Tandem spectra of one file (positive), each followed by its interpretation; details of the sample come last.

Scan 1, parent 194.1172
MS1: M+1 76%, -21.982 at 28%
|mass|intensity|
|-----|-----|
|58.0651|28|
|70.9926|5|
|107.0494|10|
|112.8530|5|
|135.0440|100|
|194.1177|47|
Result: Losses from the precursor: C3H9N to 135.0440. Elutes at 10.7 min. Collision energy 50.

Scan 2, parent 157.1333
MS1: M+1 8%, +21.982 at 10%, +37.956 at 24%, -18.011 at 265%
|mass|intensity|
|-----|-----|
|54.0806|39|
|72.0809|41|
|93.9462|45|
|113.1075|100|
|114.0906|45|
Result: Ion C8H17N2O+, likely [M+H]+ of C8H16N2O; structure open. Elutes at 10.7 min. Collision energy 50.
Ranked candidates for C8H16N2O [M+H]+: 1-(4-ethylpiperazin-1-yl)ethanone, CCN1CCN(C(C)=O)CC1, p=0.10; 3-[methyl(pyrrolidin-1-yl)amino]propanal, CN(CCC=O)N1CCCC1, p=0.04; other, p=0.86
Peak formulas, by exact mass: 72.0809 C4H10N+ (loss of C4H7NO); 113.1075 C6H13N2+ (loss of C2H4O); 114.0906 C6H12NO+ (loss of C2H5N)

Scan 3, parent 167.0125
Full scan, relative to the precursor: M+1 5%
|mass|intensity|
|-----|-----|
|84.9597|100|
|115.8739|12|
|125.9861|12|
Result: Reads as inorganic or metal-containing ion. A better scan would help confirm this. Elutes at 10.7 min. Collision energy 50.

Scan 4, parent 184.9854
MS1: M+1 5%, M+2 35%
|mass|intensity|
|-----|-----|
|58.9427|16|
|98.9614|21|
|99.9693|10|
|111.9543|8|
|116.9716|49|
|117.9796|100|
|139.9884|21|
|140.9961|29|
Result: Reads as inorganic or metal-containing ion. Elutes at 10.7 min. Collision energy 50.

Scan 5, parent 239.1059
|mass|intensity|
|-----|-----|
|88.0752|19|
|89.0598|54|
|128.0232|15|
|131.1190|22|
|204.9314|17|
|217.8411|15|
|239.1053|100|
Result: Likely 4-(2-Hydroxyethyl)-1-piperazineethanesulfonic acid, O=S(=O)(O)CCN1CCN(CCO)CC1 (C8H18N2O4S, [M+H]+). A better scan would help confirm this. The spectrum may be mixed. Elutes at 10.7 min. Collision energy 50.
Ranked candidates for C8H18N2O4S [M+H]+: 4-(2-Hydroxyethyl)-1-piperazineethanesulfonic acid, O=S(=O)(O)CCN1CCN(CCO)CC1, p=0.90; other, p=0.10
Peak formulas, by exact mass: 88.0752 C4H10NO+; 89.0598 C4H9O2+; 239.1053 precursor

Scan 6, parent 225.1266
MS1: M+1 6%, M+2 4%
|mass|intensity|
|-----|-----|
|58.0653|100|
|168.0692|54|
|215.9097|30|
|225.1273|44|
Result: Best ion formula, uncertain: C8H21N2O3S+. Elutes at 10.7 min. Collision energy 50.
Peak formulas, by exact mass: 58.0653 C3H8N+; 168.0692 C5H14NO3S+ (loss of C3H7N); 225.1273 precursor

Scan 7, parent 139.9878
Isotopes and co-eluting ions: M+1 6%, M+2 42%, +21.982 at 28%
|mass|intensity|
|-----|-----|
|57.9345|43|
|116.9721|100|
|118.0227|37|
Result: Reads as inorganic or metal-containing ion. A better scan would help confirm this. Elutes at 10.7 min. Collision energy 50.

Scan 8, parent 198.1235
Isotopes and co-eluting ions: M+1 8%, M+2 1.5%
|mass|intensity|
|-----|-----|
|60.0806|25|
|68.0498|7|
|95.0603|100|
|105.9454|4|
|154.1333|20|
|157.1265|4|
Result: Likely Hercynine, C[N+](C)(C)C(Cc1cnc[nH]1)C(=O)[O-] (C9H15N3O2, [M+H]+). Likely class: Carboxylic acids and derivatives. Elutes at 10.7 min. Collision energy 50.
Ranked candidates for C9H15N3O2 [M+H]+: Hercynine, C[N+](C)(C)C(Cc1cnc[nH]1)C(=O)[O-], p=0.71; other, p=0.29
Peak formulas, by exact mass: 60.0806 C3H10N+ protonated trimethylamine; 68.0498 C4H6N+; 95.0603 C5H7N2+; 154.1333 C8H16N3+ (loss of CO2)

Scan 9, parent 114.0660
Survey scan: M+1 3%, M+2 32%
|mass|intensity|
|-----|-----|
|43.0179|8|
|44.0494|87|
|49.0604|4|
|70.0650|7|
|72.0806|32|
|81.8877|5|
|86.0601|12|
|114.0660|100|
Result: Likely Creatinine, CN1CC(=O)NC1=N (C4H7N3O, [M+H]+). Likely class: Carboxylic acids and derivatives. Elutes at 10.7 min. Collision energy 50.
Ranked candidates for C4H7N3O [M+H]+: Creatinine, CN1CC(=O)NC1=N, p=0.86; other, p=0.14
Peak formulas, by exact mass: 43.0179 C2H3O+ (loss of C2H5N3); 44.0494 C2H6N+ (loss of C2H2N2O); 114.0660 precursor

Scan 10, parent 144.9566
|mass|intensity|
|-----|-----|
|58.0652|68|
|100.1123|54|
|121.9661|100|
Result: Reads as inorganic or metal-containing ion. A better scan would help confirm this. Elutes at 10.7 min. Collision energy 50.

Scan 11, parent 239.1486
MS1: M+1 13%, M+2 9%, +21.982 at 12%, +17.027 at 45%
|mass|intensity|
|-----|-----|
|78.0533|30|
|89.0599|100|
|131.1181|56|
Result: [M+H]+ of C10H22O6; best candidate, uncertain: pentaethylene glycol, OCCOCCOCCOCCOCCO. Elutes at 10.7 min. Collision energy 50.
Ranked candidates for C10H22O6 [M+H]+: pentaethylene glycol, OCCOCCOCCOCCOCCO, p=0.52; other, p=0.48
Peak formulas, by exact mass: 89.0599 C4H9O2+

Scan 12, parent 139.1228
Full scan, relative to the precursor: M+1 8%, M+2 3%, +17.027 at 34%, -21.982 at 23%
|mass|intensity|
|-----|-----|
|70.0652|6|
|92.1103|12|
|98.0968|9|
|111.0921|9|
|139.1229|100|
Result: Composition C8H15N2+; not identified further. Elutes at 10.7 min. Collision energy 50.
Peak formulas, by exact mass: 70.0652 C4H8N+ (loss of C4H7N); 98.0968 C6H12N+ (loss of C2H3N); 111.0921 C6H11N2+ (loss of C2H4); 139.1229 precursor

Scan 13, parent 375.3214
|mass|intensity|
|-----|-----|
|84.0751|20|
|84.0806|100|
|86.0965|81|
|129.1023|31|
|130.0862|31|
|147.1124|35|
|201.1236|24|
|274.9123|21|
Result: Best ion formula, uncertain: C20H43N2O4+. A better scan would help confirm this. The spectrum may be mixed. Elutes at 10.7 min. Collision energy 50.
Peak formulas, by exact mass: 84.0806 C5H10N+; 86.0965 C5H12N+; 129.1023 C6H13N2O+; 130.0862 C6H12NO2+; 147.1124 C6H15N2O2+; 201.1236 C9H17N2O3+

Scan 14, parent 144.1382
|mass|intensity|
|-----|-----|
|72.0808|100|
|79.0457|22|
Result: Ion C8H18NO+, likely [M+H]+ of C8H17NO; structure open. A better scan would help confirm this. The spectrum may be mixed. Elutes at 10.7 min. Collision energy 50.
Peak formulas, by exact mass: 72.0808 C4H10N+ (loss of C4H8O)

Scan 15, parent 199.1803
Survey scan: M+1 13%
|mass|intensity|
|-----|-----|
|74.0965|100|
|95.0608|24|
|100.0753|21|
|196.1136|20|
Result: Best ion formula, uncertain: C11H23N2O+. Likely class: Organic carbonic acids and derivatives. Elutes at 10.7 min. Collision energy 50.
Ranked candidates for C11H22N2O [M+H]+: 3-cyclohexyl-1,1-diethylurea, CCN(CC)C(=O)NC1CCCCC1, p=0.37; other, p=0.63
Peak formulas, by exact mass: 74.0965 C4H12N+; 95.0608 C5H7N2+; 100.0753 C5H10NO+ (loss of C6H13N)

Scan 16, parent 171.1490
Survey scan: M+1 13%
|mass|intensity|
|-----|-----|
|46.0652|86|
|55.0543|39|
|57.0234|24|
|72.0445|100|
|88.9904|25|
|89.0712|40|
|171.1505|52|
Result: Likely 3-Cyclohexyl-1,1-dimethylurea, CN(C)C(=O)NC1CCCCC1 (C9H18N2O, [M+H]+). Likely class: Organic carbonic acids and derivatives. Elutes at 10.7 min. Collision energy 50.
Ranked candidates for C9H18N2O [M+H]+: 3-Cyclohexyl-1,1-dimethylurea, CN(C)C(=O)NC1CCCCC1, p=0.90; other, p=0.10
Peak formulas, by exact mass: 46.0652 C2H8N+; 55.0543 C4H7+; 72.0445 C3H6NO+ (loss of C6H13N); 89.0712 C3H9N2O+ (loss of C6H10); 171.1505 precursor

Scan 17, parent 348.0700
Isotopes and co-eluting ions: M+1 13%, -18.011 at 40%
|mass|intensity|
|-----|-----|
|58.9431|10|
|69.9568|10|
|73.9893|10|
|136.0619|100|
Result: Ion C10H15N5O7P+, likely [M+H]+ of C10H14N5O7P; structure open. Elutes at 10.7 min. Collision energy 50.
Ranked candidates for C10H14N5O7P [M+H]+: 2'-Adenylic acid, Nc1ncnc2c1ncn2C1OC(CO)C(O)C1OP(=O)(O)O, p=0.30; other, p=0.70
Peak formulas, by exact mass: 136.0619 C5H6N5+

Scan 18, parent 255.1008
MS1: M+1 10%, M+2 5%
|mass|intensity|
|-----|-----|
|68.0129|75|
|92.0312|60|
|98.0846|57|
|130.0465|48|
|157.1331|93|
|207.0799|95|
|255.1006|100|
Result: Best ion formula, uncertain: C8H19N2O5S+. A better scan would help confirm this. Elutes at 10.7 min. Collision energy 50.
Peak formulas, by exact mass: 68.0129 C3H2NO+; 157.1331 C8H17N2O+ (loss of H2O4S); 207.0799 C7H15N2O3S+ (loss of CH4O2); 255.1006 precursor

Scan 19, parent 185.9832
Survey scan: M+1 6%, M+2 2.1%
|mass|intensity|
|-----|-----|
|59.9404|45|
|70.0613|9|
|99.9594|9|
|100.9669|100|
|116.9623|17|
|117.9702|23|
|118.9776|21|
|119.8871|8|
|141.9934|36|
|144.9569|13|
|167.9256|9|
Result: Reads as inorganic or metal-containing ion. Elutes at 10.7 min. Collision energy 50.

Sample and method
Mass spectrometer: Thermo Orbitrap Exploris 240
Run type: pooled QC
Sample: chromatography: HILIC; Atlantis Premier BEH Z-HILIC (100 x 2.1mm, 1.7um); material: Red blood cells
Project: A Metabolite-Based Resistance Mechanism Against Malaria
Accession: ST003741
